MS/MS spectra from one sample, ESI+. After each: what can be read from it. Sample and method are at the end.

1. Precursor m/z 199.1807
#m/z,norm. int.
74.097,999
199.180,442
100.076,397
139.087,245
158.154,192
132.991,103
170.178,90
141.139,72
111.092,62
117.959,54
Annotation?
C11H23N2O+; most likely C11H22N2O as [M+H]+. No structure assigned. Estimated probability 0.85. RT 396 s.
Candidates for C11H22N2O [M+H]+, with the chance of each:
3-cyclohexyl-1,1-diethylurea, CCN(CC)C(=O)NC1CCCCC1 (36%)
none of these (64%)
Fragment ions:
199.180 = C11H23N2O+ (precursor)
158.154 = C9H20NO+ loss of C2H3N
141.139 = C8H17N2+ loss of C3H6O
111.092 = C6H11N2+ loss of C5H12O
100.076 = C5H10NO+ loss of C6H13N
74.097 = C4H12N+

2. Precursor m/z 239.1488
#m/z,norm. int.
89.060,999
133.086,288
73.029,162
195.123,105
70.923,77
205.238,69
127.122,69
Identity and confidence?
Likely pentaethylene glycol, OCCOCCOCCOCCOCCO (C10H22O6, [M+H]+). Estimated probability 0.86. RT 377 s.
Candidates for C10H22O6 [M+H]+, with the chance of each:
pentaethylene glycol, OCCOCCOCCOCCOCCO (86%)
none of these (14%)
Fragment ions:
195.123 = C8H19O5+ loss of C2H4O
133.086 = C6H13O3+ (*CCOCCOCCO)
89.060 = C4H9O2+ (*CCOCCO)
73.029 = C3H5O2+

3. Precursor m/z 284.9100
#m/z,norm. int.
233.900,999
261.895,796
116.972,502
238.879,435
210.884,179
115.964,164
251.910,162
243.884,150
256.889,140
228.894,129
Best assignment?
Reads as inorganic or metal-containing ion. Estimated probability 0.80. RT 390 s.

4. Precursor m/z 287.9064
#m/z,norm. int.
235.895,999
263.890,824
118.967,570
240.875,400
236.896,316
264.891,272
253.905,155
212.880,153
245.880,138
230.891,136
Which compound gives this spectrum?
Reads as inorganic or metal-containing ion. Estimated probability 0.80. RT 375 s.

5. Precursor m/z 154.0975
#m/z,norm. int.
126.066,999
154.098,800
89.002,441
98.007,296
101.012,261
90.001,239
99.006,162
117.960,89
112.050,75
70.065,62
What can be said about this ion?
C7H12N3O+; most likely C7H11N3O as [M+H]+. No structure assigned. RT 394 s.

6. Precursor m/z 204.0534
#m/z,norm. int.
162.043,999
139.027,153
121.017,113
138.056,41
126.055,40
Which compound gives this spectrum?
C8H11KN3O+; most likely C8H11N3O as [M+K]+. No structure assigned. Another ion of the same compound would help confirm this. Estimated probability 0.90. RT 398 s.
Fragment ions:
162.043 = C6H9KN3+ loss of C2H2O
139.027 = C4H8KN2O+ loss of C4H3N
121.017 = C4H6KN2+ loss of C4H5NO

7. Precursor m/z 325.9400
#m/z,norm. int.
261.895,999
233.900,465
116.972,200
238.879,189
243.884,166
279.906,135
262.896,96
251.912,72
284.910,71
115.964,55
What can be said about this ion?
Reads as inorganic or metal-containing ion. Estimated probability 0.80. RT 393 s.

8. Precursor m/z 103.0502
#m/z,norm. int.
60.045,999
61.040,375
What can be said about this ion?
Likely Acetylurea, CC(=O)NC(N)=O (C3H6N2O2, [M+H]+). Estimated probability 0.80. RT 385 s.
Candidates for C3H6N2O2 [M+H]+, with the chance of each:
Acetylurea, CC(=O)NC(N)=O (80%)
none of these (20%)
Fragment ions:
60.045 = C2H6NO+ loss of HNCO

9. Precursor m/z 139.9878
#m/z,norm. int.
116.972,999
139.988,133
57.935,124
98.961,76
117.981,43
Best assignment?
Reads as inorganic or metal-containing ion. A better scan would help confirm this. Estimated probability 0.78. RT 380 s.

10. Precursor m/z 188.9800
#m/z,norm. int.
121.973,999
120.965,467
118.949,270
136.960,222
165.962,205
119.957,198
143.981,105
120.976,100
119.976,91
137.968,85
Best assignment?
Reads as inorganic or metal-containing ion. Estimated probability 0.80. RT 376 s.

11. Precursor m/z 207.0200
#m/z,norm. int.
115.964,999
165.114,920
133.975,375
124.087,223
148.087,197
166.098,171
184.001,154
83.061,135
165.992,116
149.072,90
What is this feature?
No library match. No confident formula. RT 395 s.

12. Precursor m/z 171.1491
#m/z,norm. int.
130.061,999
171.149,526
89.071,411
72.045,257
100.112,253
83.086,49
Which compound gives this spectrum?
C9H19N2O+; most likely C9H18N2O as [M+H]+. No structure assigned. RT 381 s.

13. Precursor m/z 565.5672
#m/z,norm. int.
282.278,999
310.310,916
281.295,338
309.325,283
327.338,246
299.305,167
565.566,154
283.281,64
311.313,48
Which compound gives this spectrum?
Likely N-[2-(hexadecanoylamino)ethyl]octadecanamide, CCCCCCCCCCCCCCCCCC(=O)NCCNC(=O)CCCCCCCCCCCCCCC or a close isomer (C36H72N2O2, [M+H]+). Class: Fatty Acyls. Estimated probability 0.73. RT 381 s.
Candidates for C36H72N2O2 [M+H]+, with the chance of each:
N-[2-(hexadecanoylamino)ethyl]octadecanamide, CCCCCCCCCCCCCCCCCC(=O)NCCNC(=O)CCCCCCCCCCCCCCC (73%)
none of these (27%)
Fragment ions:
565.566 = C36H73N2O2+ (precursor)
327.338 = C20H43N2O+
310.310 = C20H40NO+
309.325 = C20H41N2+
299.305 = C18H39N2O+
282.278 = C18H36NO+
281.295 = C18H37N2+

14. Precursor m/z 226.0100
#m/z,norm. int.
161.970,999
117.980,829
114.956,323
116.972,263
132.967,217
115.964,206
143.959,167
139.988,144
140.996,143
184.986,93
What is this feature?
Reads as inorganic or metal-containing ion. Estimated probability 0.80. RT 393 s.

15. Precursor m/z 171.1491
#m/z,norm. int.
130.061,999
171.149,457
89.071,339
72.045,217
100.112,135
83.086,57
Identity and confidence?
C9H19N2O+; most likely C9H18N2O as [M+H]+. No structure assigned. RT 392 s.

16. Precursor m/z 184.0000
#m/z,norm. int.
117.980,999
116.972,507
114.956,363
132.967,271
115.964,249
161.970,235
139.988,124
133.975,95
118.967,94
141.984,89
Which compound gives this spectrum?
Reads as inorganic or metal-containing ion. Estimated probability 0.80. RT 394 s.

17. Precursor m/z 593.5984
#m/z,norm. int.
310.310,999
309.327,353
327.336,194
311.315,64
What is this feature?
Likely CCCCCCCCCCCCCCCCCC(=O)NCCNC(=O)CCCCCCCCCCCCCCCCC or a close isomer (C38H76N2O2, [M+H]+). Class: Fatty Acyls. Estimated probability 0.75. RT 380 s.
Candidates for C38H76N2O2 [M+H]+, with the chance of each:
CCCCCCCCCCCCCCCCCC(=O)NCCNC(=O)CCCCCCCCCCCCCCCCC (75%)
none of these (25%)
Fragment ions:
327.336 = C20H43N2O+
310.310 = C20H40NO+
309.327 = C20H41N2+

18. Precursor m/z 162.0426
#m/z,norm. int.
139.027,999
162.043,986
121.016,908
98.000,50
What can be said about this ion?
Likely calcium adduct ion: CaC2H10N4O2+. Estimated probability 0.67. RT 383 s.

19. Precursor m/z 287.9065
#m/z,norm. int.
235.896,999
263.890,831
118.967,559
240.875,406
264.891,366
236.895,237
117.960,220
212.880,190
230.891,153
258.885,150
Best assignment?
Reads as inorganic or metal-containing ion. Estimated probability 0.80. RT 396 s.

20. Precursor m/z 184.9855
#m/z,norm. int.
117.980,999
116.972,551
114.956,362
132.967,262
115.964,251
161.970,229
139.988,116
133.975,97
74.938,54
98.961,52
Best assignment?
Reads as inorganic or metal-containing ion. Estimated probability 0.80. RT 399 s.

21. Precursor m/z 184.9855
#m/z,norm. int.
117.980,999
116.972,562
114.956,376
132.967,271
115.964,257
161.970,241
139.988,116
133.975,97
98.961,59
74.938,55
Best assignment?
Reads as inorganic or metal-containing ion. Estimated probability 0.80. RT 378 s.

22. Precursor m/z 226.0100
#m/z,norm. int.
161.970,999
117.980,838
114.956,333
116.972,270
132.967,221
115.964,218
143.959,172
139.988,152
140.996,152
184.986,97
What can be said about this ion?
Reads as inorganic or metal-containing ion. Estimated probability 0.80. RT 382 s.

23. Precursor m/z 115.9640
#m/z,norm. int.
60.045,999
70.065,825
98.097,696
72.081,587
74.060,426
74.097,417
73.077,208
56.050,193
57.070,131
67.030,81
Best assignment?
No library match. No confident formula. RT 380 s.

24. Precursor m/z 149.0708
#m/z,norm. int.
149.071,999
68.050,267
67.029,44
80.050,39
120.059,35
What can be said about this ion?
C8H9N2O+; most likely C8H8N2O as [M+H]+. No structure assigned. Estimated probability 0.73. RT 390 s.
Fragment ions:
149.071 = C8H9N2O+ (precursor)
80.050 = C5H6N+ loss of C3H3NO
68.050 = C4H6N+ loss of C4H3NO
67.029 = C3H3N2+ loss of C5H6O

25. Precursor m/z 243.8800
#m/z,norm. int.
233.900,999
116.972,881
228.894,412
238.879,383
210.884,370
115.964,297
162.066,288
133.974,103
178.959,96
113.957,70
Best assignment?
Reads as inorganic or metal-containing ion. Estimated probability 0.80. RT 379 s.

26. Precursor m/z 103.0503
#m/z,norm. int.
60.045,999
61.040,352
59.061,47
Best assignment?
Likely Acetylurea, CC(=O)NC(N)=O (C3H6N2O2, [M+H]+). Estimated probability 0.80. RT 396 s.
Candidates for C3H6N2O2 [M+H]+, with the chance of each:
Acetylurea, CC(=O)NC(N)=O (80%)
none of these (20%)
Fragment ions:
60.045 = C2H6NO+ loss of HNCO
59.061 = C2H7N2+ loss of CO2

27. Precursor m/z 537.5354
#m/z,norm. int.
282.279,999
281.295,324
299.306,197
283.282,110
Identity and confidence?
Tentatively N-[2-(hexadecanoylamino)ethyl]hexadecanamide, CCCCCCCCCCCCCCCC(=O)NCCNC(=O)CCCCCCCCCCCCCCC or a related isomer (C34H68N2O2, [M+H]+). Class: Fatty Acyls. Estimated probability 0.68. RT 389 s.
Candidates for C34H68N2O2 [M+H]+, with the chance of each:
N-[2-(hexadecanoylamino)ethyl]hexadecanamide, CCCCCCCCCCCCCCCC(=O)NCCNC(=O)CCCCCCCCCCCCCCC (68%)
none of these (32%)
Fragment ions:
299.306 = C18H39N2O+
282.279 = C18H36NO+
281.295 = C18H37N2+

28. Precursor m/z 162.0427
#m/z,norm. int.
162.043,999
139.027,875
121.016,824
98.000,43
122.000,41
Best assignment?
Likely calcium adduct ion: CaC2H10N4O2+. Estimated probability 0.67. RT 393 s.

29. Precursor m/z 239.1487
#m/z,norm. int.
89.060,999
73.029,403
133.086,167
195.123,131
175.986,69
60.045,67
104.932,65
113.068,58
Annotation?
Likely pentaethylene glycol, OCCOCCOCCOCCOCCO (C10H22O6, [M+H]+). Class: Organooxygen compounds. Estimated probability 0.86. RT 398 s.
Candidates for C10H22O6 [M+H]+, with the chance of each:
pentaethylene glycol, OCCOCCOCCOCCOCCO (86%)
none of these (14%)
Fragment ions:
195.123 = C8H19O5+ loss of C2H4O
133.086 = C6H13O3+ (*CCOCCOCCO)
89.060 = C4H9O2+ (*CCOCCO)
73.029 = C3H5O2+

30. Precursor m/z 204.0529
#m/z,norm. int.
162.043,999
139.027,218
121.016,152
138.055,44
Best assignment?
C8H11KN3O+; most likely C8H11N3O as [M+K]+. No structure assigned. Another ion of the same compound would help confirm this. Estimated probability 0.80. RT 378 s.
Fragment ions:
162.043 = C6H9KN3+ loss of C2H2O
139.027 = C4H8KN2O+ loss of C4H3N
121.016 = C4H6KN2+ loss of C4H5NO

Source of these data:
MS platform: Q Exactive
Run type: blank
Method: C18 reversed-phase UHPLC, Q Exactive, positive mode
Dataset: EMP 500 Metabolomics
Keywords: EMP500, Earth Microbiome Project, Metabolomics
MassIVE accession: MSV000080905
